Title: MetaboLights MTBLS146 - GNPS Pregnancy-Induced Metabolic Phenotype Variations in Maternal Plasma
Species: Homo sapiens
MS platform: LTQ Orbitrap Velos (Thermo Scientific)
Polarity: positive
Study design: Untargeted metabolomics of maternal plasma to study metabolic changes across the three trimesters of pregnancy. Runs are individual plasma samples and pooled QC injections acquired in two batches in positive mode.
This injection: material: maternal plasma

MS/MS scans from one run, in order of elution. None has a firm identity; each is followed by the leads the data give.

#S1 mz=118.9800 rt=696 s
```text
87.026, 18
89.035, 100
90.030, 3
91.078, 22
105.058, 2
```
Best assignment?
Likely inorganic or metal-containing ion. This scan alone may not settle the call.

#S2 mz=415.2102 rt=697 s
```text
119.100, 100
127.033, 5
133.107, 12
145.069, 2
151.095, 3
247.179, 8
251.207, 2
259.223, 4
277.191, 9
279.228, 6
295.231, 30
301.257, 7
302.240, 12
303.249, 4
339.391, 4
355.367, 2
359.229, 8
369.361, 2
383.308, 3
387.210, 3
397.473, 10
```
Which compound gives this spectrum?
Tentative composition C24H31O6+. This scan alone may not settle the call. Some main peaks are unassigned, so the spectrum may be mixed.

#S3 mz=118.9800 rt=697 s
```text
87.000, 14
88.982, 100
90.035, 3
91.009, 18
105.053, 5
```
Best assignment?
Likely inorganic or metal-containing ion. This scan alone may not settle the call.

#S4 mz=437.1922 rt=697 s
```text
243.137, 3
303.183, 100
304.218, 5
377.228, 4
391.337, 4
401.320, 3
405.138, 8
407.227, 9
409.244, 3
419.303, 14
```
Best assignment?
Tentative composition C24H30NaO6+. Another ion of the same compound would help confirm this.

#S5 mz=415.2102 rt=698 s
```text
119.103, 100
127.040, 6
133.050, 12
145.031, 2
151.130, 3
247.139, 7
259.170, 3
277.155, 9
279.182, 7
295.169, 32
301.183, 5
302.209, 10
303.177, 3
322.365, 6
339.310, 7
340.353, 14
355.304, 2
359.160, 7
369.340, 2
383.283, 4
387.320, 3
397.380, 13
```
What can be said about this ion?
Tentative composition C24H31O6+. This scan alone may not settle the call. Some main peaks are unassigned, so the spectrum may be mixed.

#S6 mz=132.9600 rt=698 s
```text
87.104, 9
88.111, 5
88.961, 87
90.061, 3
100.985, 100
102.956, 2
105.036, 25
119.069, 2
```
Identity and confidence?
Likely inorganic or metal-containing ion. This scan alone may not settle the call.

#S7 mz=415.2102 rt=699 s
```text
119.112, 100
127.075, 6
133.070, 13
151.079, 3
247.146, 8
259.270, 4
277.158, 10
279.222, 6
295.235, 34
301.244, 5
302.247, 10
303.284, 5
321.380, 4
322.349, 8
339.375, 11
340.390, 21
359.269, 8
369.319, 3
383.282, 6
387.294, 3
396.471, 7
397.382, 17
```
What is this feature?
Tentative composition C24H31O6+. This scan alone may not settle the call. Some main peaks are unassigned, so the spectrum may be mixed.

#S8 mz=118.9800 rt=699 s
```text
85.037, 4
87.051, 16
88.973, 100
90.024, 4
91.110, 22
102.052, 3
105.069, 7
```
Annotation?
Likely inorganic or metal-containing ion. This scan alone may not settle the call.

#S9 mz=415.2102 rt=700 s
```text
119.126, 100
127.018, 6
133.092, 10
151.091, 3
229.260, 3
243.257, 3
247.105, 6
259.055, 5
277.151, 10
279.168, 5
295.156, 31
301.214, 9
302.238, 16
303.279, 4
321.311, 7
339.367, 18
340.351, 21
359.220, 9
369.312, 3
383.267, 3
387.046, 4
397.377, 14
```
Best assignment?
Tentative composition C24H31O6+. This scan alone may not settle the call. Some main peaks are unassigned, so the spectrum may be mixed.

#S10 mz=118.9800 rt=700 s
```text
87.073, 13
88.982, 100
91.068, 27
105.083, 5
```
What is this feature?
Likely inorganic or metal-containing ion. This scan alone may not settle the call.

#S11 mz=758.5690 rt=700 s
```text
422.339, 2
478.374, 41
479.404, 12
496.367, 100
497.372, 28
498.345, 5
502.342, 74
503.356, 25
504.313, 6 (C25H47NO7P+)
519.233, 4
520.364, 20
521.317, 9
522.333, 3
574.546, 4
575.568, 28
576.498, 11 (C36H66NO4+)
698.576, 4
699.536, 4
700.495, 3
727.549, 2
```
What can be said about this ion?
Tentative composition C42H81NO8P+. This scan alone may not settle the call.

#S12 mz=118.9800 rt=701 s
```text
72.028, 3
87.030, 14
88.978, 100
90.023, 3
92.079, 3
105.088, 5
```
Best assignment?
Likely inorganic or metal-containing ion. This scan alone may not settle the call.

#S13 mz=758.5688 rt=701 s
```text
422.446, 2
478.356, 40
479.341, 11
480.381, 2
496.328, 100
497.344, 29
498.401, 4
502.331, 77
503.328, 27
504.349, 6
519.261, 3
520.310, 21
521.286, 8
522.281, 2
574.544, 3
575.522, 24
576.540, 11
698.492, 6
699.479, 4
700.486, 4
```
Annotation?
Tentative composition C42H81NO8P+. This scan alone may not settle the call.

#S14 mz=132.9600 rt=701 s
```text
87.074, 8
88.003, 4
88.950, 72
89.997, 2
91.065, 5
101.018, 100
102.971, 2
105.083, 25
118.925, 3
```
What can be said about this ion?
Likely inorganic or metal-containing ion. This scan alone may not settle the call.

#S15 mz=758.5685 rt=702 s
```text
443.341, 2
478.406, 39
479.399, 15
480.362, 2
496.395, 100 (C29H55NO3P+)
497.405, 30
498.389, 6 (C25H57NO6P+)
502.374, 76
503.351, 27 (C27H52O6P+)
504.370, 7
519.306, 4
520.342, 19 (C26H51NO7P+)
521.309, 9
522.323, 3
574.588, 4
575.547, 27 (C35H76O3P+)
576.549, 11
577.621, 3
698.584, 5
699.504, 5
700.596, 4
```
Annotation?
Tentative composition C42H81NO8P+. This scan alone may not settle the call.

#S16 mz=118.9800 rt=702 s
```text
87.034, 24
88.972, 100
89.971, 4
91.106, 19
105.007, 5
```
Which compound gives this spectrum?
Likely inorganic or metal-containing ion. This scan alone may not settle the call.

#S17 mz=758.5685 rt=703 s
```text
422.363, 2
478.352, 39 (C28H48NO5+)
479.338, 11
480.332, 2
496.314, 100
497.340, 29 (C28H50O5P+)
498.322, 6
502.305, 78
503.299, 24
504.284, 7
505.162, 2
519.232, 4
520.307, 20 (C25H47NO8P+)
521.245, 10
522.334, 3
574.512, 3
575.498, 25
576.523, 10
577.514, 2
698.532, 5
699.446, 4
700.474, 3
```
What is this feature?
Tentative composition C42H81NO8P+. This scan alone may not settle the call.

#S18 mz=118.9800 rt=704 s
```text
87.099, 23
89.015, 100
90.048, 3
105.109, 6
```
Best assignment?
Likely inorganic or metal-containing ion. This scan alone may not settle the call.

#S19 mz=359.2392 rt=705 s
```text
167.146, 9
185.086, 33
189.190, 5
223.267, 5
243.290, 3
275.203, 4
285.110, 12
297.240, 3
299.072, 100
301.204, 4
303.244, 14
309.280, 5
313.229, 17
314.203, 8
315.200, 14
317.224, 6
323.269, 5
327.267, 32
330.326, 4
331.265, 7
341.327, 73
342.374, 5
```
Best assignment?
Likely siloxane background ion. This scan alone may not settle the call.

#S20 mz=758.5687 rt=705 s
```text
422.409, 3
443.350, 2
478.381, 41
479.401, 13
496.376, 100 (C25H55NO6P+)
497.381, 33
498.400, 5
502.369, 77
503.352, 25 (C27H52O6P+)
504.328, 8
519.290, 4
520.378, 23 (C27H55NO6P+)
521.327, 10 (C26H50O8P+)
522.367, 3
574.545, 3
575.549, 23 (C35H76O3P+)
576.547, 10
577.503, 3
698.610, 6
699.577, 4
700.685, 4
```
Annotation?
Tentative composition C42H81NO8P+. This scan alone may not settle the call.

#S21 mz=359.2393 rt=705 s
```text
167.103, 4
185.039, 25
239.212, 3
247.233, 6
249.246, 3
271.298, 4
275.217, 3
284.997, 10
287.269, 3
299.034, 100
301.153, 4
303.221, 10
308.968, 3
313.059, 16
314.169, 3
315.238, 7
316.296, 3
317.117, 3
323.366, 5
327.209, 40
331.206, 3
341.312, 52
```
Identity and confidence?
Likely siloxane background ion. This scan alone may not settle the call.

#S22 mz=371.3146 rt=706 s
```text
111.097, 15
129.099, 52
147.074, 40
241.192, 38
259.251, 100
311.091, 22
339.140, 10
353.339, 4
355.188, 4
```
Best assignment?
Tentative composition C22H43O4+. This scan alone may not settle the call. Some main peaks are unassigned, so the spectrum may be mixed.
